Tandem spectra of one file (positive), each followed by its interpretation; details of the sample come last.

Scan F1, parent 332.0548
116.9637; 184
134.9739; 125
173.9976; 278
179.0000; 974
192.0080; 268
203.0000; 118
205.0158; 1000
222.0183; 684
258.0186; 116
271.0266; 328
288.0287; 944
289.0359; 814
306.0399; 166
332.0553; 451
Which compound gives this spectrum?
Likely iron adduct ion: FeC12H20O7+. Retention time: 130 s.

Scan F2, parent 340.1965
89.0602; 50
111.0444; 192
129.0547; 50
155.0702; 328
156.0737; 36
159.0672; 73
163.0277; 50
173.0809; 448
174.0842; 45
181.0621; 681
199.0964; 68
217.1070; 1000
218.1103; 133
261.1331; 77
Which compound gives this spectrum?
C14H30NO8+; most likely C14H26O8 as [M+NH4]+. No structure assigned. Some main peaks are unassigned, so the spectrum may be mixed. Retention time: 142 s.

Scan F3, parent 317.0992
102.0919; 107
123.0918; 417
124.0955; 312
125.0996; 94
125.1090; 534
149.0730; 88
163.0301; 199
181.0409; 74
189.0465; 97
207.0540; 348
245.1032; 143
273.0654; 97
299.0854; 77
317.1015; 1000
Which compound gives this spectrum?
Fragments with one fitting formula: 123.0918 C7H11N2+, 102.0919 C5H12NO+. Retention time: 130 s.

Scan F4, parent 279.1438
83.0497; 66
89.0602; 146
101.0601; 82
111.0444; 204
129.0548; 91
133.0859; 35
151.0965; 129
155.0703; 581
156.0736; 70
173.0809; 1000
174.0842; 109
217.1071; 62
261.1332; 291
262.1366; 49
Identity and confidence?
[M+H]+ of C12H22O7; a weak lead is O=C(CCCCC(=O)OCCOCCO)OCCO or something close to it. Class: Fatty Acyls. Retention time: 133 s.
Structure candidates for C12H22O7 [M+H]+, most likely first: O=C(CCCCC(=O)OCCOCCO)OCCO, p=27%; 6-[2-[2-(2-hydroxyethoxy)ethoxy]ethoxy]-6-oxohexanoic acid, O=C(O)CCCCC(=O)OCCOCCOCCO, p=3%; none of these, p=70%
Peak formulas, by exact mass: 261.1332 C12H21O6+ (H2O lost); 217.1071 C10H17O5+ (C2H6O2 lost); 151.0965 C6H15O4+ (C6H8O3 lost); 129.0548 C6H9O3+ (C6H14O4 lost); 111.0444 C6H7O2+ (C6H16O5 lost); 101.0601 C5H9O2+ (C7H14O5 lost); 89.0602 C4H9O2+ (C8H14O5 lost); 83.0497 C5H7O+ (C7H16O6 lost)

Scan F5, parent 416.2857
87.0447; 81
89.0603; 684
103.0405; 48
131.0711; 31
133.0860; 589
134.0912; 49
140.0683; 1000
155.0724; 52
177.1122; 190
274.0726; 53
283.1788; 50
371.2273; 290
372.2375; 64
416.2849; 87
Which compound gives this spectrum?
C18H42NO9+; most likely C18H38O9 as [M+NH4]+. No structure assigned. Class: Organooxygen compounds. A better scan would help confirm this. Retention time: 127 s.
Structure candidates for C18H38O9 [M+NH4]+, most likely first: 3,6,9,12,15,18,21,24-octaoxahexacosan-1-ol, CCOCCOCCOCCOCCOCCOCCOCCOCCO, p=30%; none of these, p=70%
Peak formulas, by exact mass: 416.2849 C18H42NO9+ precursor; 371.2273 C16H35O9+ (C2H7N lost); 177.1122 C8H17O4+; 89.0603 C4H9O2+; 87.0447 C4H7O2+

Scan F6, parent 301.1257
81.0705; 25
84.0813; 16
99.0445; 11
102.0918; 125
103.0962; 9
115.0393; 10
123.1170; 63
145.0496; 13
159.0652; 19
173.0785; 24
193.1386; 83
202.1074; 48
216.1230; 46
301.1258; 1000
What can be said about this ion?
Fragments with one fitting formula: 123.1170 C9H15+, 115.0393 C5H7O3+, 102.0918 C5H12NO+, 99.0445 C5H7O2+, 84.0813 C5H10N+, 81.0705 C6H9+. Retention time: 136 s.

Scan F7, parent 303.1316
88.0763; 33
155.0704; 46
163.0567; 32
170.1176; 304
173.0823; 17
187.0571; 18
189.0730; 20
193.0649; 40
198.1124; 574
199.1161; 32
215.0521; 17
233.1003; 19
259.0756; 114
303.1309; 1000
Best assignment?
Ion formula probably C14H20N2NaO4+. Retention time: 130 s.
Peak formulas, by exact mass: 303.1309 C14H20N2NaO4+ precursor; 198.1124 C10H16NO3+ (C4H4NNaO lost); 170.1176 C9H16NO2+ (C5H4NNaO2 lost); 88.0763 C4H10NO+

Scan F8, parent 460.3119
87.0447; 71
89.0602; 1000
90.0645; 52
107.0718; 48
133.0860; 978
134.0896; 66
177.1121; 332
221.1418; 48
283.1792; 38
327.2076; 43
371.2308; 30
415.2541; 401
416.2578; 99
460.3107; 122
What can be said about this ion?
Tentatively PEG-10EO, CCOCCOCCOCCOCCOCCOCCOCCOCCOCCO (C20H42O10, [M+NH4]+). Class: Organooxygen compounds. Retention time: 134 s.
Structure candidates for C20H42O10 [M+NH4]+, most likely first: PEG-10EO, CCOCCOCCOCCOCCOCCOCCOCCOCCOCCO, p=55%; none of these, p=45%
Peak formulas, by exact mass: 460.3107 C20H46NO10+ precursor; 415.2541 C18H39O10+ (C2H7N lost); 177.1121 C8H17O4+; 89.0602 C4H9O2+; 87.0447 C4H7O2+

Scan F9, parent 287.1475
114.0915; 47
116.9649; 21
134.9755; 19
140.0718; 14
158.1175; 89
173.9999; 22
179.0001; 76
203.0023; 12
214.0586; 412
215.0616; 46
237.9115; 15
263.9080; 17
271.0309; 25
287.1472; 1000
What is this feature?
Ion formula probably C13H20N4NaO2+. Another ion of the same compound would help confirm this. Retention time: 132 s.
Peak formulas, by exact mass: 287.1472 C13H20N4NaO2+ precursor; 214.0586 C9H9N3NaO2+ (C4H11N lost); 158.1175 C8H16NO2+ (C5H4N3Na lost); 114.0915 C6H12NO+ (C7H8N3NaO lost)

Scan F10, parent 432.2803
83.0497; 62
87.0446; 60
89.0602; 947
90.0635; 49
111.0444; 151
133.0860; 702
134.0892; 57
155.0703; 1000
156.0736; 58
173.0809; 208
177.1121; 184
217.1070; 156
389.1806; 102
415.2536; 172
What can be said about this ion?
Tentatively Nonaethylene glycol, OCCOCCOCCOCCOCCOCCOCCOCCOCCO (C18H38O10, [M+NH4]+). Class: Organooxygen compounds. Retention time: 133 s.
Structure candidates for C18H38O10 [M+NH4]+, most likely first: Nonaethylene glycol, OCCOCCOCCOCCOCCOCCOCCOCCOCCO, p=59%; none of these, p=41%
Peak formulas, by exact mass: 415.2536 C18H39O10+ (NH3 lost); 217.1070 C10H17O5+; 177.1121 C8H17O4+; 111.0444 C6H7O2+; 89.0602 C4H9O2+; 87.0446 C4H7O2+; 83.0497 C5H7O+

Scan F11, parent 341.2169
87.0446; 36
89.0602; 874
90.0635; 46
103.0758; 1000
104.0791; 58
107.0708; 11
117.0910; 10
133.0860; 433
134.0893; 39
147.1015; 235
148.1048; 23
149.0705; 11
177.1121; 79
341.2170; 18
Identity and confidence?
[M+H]+ of C15H32O8; a weak lead is COCCOCCOCCOCCOCCOCCOCCO or something close to it. Class: Organooxygen compounds. Retention time: 135 s.
Structure candidates for C15H32O8 [M+H]+, most likely first: COCCOCCOCCOCCOCCOCCOCCO, p=41%; none of these, p=59%
Peak formulas, by exact mass: 341.2170 C15H33O8+ precursor; 177.1121 C8H17O4+ (C7H16O4 lost); 147.1015 C7H15O3+ (C8H18O5 lost); 103.0758 C5H11O2+; 89.0602 C4H9O2+

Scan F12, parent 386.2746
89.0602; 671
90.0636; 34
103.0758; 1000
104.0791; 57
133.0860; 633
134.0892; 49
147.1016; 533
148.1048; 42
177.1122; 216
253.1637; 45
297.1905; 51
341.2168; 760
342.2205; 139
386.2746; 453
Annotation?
Ion formula probably C17H40NO8+. Retention time: 136 s.
Peak formulas, by exact mass: 386.2746 C17H40NO8+ precursor; 341.2168 C15H33O8+ (C2H7N lost); 297.1905 C13H29O7+ (C4H11NO lost); 177.1122 C8H17O4+; 147.1016 C7H15O3+; 103.0758 C5H11O2+; 89.0602 C4H9O2+

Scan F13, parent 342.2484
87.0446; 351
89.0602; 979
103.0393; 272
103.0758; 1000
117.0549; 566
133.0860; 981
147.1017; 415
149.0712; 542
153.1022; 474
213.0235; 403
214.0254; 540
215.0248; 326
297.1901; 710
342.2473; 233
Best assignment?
C15H36NO7+; most likely C15H32O7 as [M+NH4]+. No structure assigned. A better scan would help confirm this. Retention time: 129 s.
Peak formulas, by exact mass: 342.2473 C15H36NO7+ precursor; 297.1901 C13H29O7+ (C2H7N lost); 147.1017 C7H15O3+ (C8H21NO4 lost); 117.0549 C5H9O3+; 103.0758 C5H11O2+; 103.0393 C4H7O3+; 89.0602 C4H9O2+; 87.0446 C4H7O2+

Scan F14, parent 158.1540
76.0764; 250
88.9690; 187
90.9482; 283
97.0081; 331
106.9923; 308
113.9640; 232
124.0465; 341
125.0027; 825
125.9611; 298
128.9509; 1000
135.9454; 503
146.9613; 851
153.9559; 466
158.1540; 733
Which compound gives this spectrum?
C9H20NO+; most likely C9H19NO as [M+H]+. No structure assigned. Some main peaks are unassigned, so the spectrum may be mixed. Retention time: 140 s.

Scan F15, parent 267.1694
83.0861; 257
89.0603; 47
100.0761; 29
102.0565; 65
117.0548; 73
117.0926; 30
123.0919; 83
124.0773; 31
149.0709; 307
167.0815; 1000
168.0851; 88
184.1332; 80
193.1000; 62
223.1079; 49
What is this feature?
Ion formula probably C14H23N2O3+. Retention time: 131 s.
Peak formulas, by exact mass: 223.1079 C11H15N2O3+ (C3H8 lost); 184.1332 C10H18NO2+ (C4H5NO lost); 167.0815 C8H11N2O2+ (C6H12O lost); 149.0709 C8H9N2O+ (C6H14O2 lost); 123.0919 C7H11N2+ (C7H12O3 lost); 117.0548 C5H9O3+ (C9H14N2 lost); 83.0861 C6H11+ (C8H12N2O3 lost)

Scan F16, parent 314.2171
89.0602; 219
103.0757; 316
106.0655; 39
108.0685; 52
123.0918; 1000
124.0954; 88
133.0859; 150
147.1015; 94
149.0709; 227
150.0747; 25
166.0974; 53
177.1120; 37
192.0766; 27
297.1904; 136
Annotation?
The ion is C13H32NO7+. Some main peaks are unassigned, so the spectrum may be mixed. Retention time: 128 s.

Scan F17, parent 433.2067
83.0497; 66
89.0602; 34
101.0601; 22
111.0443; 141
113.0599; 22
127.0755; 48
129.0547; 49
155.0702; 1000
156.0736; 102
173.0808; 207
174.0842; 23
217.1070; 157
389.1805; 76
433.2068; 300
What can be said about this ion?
Tentatively 1,4,7,14,17,20-hexaoxacyclohexacosane-8,13,21,26-tetrone, O=C1CCCCC(=O)OCCOCCOC(=O)CCCCC(=O)OCCOCCO1 (C20H32O10, [M+H]+). Class: Carboxylic acids and derivatives. Retention time: 129 s.
Structure candidates for C20H32O10 [M+H]+, most likely first: 1,4,7,14,17,20-hexaoxacyclohexacosane-8,13,21,26-tetrone, O=C1CCCCC(=O)OCCOCCOC(=O)CCCCC(=O)OCCOCCO1, p=67%; none of these, p=33%
Peak formulas, by exact mass: 433.2068 C20H33O10+ precursor; 389.1805 C18H29O9+ (C2H4O lost); 217.1070 C10H17O5+; 129.0547 C6H9O3+; 127.0755 C7H11O2+; 111.0443 C6H7O2+; 83.0497 C5H7O+

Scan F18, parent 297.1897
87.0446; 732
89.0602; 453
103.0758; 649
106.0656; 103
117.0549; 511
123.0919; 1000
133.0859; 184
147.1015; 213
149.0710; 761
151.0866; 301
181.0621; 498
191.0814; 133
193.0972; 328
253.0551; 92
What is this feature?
Ion formula probably C13H29O7+. Some main peaks are unassigned, so the spectrum may be mixed. Retention time: 139 s.

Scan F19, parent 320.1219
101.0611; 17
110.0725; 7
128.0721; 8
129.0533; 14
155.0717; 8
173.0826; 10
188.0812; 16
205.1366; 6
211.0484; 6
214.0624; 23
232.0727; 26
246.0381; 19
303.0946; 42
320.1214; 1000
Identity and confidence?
Ion formula probably C13H19N3NaO5+. Retention time: 132 s.
Peak formulas, by exact mass: 320.1214 C13H19N3NaO5+ precursor; 303.0946 C13H16N2NaO5+ (NH3 lost); 246.0381 C10H9NNaO5+ (C3H10N2 lost); 232.0727 C11H10N3O3+ (C2H9NaO2 lost); 214.0624 C11H8N3O2+ (C2H11NaO3 lost); 188.0812 C10H13NaO2+•; 129.0533 C4H10NaO3+ (C9H9N3O2 lost); 110.0725 C5H8N3+

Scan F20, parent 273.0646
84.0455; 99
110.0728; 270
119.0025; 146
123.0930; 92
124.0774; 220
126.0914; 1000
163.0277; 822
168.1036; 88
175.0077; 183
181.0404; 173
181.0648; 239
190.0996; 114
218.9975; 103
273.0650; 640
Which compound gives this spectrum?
Fragments with one fitting formula: 123.0930 C7H11N2+, 84.0455 C4H6NO+. Retention time: 141 s.

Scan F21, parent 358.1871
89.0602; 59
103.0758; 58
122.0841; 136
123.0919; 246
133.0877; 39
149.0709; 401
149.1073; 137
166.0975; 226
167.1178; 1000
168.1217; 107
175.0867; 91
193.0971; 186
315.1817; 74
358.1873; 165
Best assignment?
C18H24N5O3+; most likely C18H23N5O3 as [M+H]+. No structure assigned. Retention time: 127 s.
Peak formulas, by exact mass: 358.1873 C18H24N5O3+ precursor; 315.1817 C17H23N4O2+ (HNCO lost); 193.0971 C10H13N2O2+ (C8H11N3O lost); 175.0867 C10H11N2O+ (C8H13N3O2 lost); 167.1178 C9H15N2O+ (C9H9N3O2 lost); 166.0975 C8H12N3O+ (C10H12N2O2 lost); 149.1073 C9H13N2+; 149.0709 C8H9N2O+; 123.0919 C7H11N2+; 122.0841 C7H10N2+•; 103.0758 C5H11O2+

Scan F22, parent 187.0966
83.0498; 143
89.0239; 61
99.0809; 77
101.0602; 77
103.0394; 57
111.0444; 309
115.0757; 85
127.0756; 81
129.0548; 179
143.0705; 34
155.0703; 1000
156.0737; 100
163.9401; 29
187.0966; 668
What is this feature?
C9H15O4+; most likely C9H14O4 as [M+H]+. No structure assigned. Retention time: 138 s.
Peak formulas, by exact mass: 187.0966 C9H15O4+ precursor; 129.0548 C6H9O3+ (C3H6O lost); 127.0756 C7H11O2+ (C2H4O2 lost); 115.0757 C6H11O2+ (C3H4O2 lost); 111.0444 C6H7O2+ (C3H8O2 lost); 103.0394 C4H7O3+ (C5H8O lost); 101.0602 C5H9O2+ (C4H6O2 lost); 99.0809 C6H11O+ (C3H4O3 lost); 89.0239 C3H5O3+ (C6H10O lost); 83.0498 C5H7O+ (C4H8O3 lost)

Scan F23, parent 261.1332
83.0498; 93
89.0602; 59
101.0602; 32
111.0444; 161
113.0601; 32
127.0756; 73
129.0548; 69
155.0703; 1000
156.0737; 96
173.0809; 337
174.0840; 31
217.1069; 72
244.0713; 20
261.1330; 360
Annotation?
Likely magnesium adduct ion: MgC12H19N3O2+. Retention time: 137 s.

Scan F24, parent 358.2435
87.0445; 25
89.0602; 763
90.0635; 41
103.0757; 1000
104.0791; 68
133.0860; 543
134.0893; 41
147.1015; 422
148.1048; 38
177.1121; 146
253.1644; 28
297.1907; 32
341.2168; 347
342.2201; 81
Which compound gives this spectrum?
Likely COCCOCCOCCOCCOCCOCCOCCO (C15H32O8, [M+NH4]+). Class: Organooxygen compounds. Retention time: 135 s.
Structure candidates for C15H32O8 [M+NH4]+, most likely first: COCCOCCOCCOCCOCCOCCOCCO, p=76%; none of these, p=24%
Peak formulas, by exact mass: 341.2168 C15H33O8+ (NH3 lost); 177.1121 C8H17O4+ (C7H19NO4 lost); 147.1015 C7H15O3+; 103.0757 C5H11O2+; 89.0602 C4H9O2+

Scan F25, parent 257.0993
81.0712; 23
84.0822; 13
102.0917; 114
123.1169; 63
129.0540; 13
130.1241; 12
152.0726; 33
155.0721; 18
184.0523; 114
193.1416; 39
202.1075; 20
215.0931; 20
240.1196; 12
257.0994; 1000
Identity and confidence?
No confident match or formula. Retention time: 129 s.

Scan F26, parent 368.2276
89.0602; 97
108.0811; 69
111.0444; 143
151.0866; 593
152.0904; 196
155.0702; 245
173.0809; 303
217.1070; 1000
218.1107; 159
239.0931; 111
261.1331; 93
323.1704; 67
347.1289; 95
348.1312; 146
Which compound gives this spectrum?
Fragments with one fitting formula: 108.0811 C7H10N+, 89.0602 C4H9O2+. Retention time: 143 s.

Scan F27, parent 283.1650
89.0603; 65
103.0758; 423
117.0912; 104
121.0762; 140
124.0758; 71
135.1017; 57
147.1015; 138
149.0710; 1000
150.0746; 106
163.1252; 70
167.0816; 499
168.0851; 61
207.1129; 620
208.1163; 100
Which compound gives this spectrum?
Ion formula probably C14H23N2O4+. Class: Benzene and substituted derivatives. Retention time: 138 s.
Peak formulas, by exact mass: 207.1129 C11H15N2O2+ (C3H8O2 lost); 167.0816 C8H11N2O2+ (C6H12O2 lost); 149.0710 C8H9N2O+ (C6H14O3 lost); 147.1015 C7H15O3+ (C7H8N2O lost); 135.1017 C6H15O3+ (C8H8N2O lost); 124.0758 C7H10NO+ (C7H13NO3 lost); 121.0762 C7H9N2+ (C7H14O4 lost); 117.0912 C6H13O2+ (C8H10N2O2 lost); 103.0758 C5H11O2+ (C9H12N2O2 lost)

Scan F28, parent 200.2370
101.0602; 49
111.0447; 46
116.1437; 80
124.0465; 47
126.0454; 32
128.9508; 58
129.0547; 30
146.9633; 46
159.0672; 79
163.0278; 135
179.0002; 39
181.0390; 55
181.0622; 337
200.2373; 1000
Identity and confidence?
Ion formula probably C13H30N+. Retention time: 140 s.

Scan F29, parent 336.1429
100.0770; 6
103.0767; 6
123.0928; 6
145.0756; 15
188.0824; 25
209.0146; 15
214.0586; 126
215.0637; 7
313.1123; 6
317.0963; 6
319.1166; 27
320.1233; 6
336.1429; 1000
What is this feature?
C16H19N5NaO2+; most likely C16H19N5O2 as [M+Na]+. No structure assigned. Retention time: 132 s.
Peak formulas, by exact mass: 336.1429 C16H19N5NaO2+ precursor; 319.1166 C16H16N4NaO2+ (NH3 lost); 214.0586 C9H9N3NaO2+ (C7H10N2 lost); 188.0824 C10H10N3O+ (C6H9N2NaO lost); 145.0756 C9H9N2+ (C7H10N3NaO2 lost); 123.0928 C7H11N2+; 103.0767 C5H11O2+; 100.0770 C5H10NO+

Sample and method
Organism or sample type: Homo sapiens
Instrument: Q Exactive
Preparation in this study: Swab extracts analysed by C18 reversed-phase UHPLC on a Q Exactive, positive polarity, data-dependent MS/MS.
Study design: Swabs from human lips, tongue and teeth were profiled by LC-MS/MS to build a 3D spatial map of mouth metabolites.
Material: mouth swab
Method: C18 RP-UHPLC, Q Exactive, positive mode
Dataset: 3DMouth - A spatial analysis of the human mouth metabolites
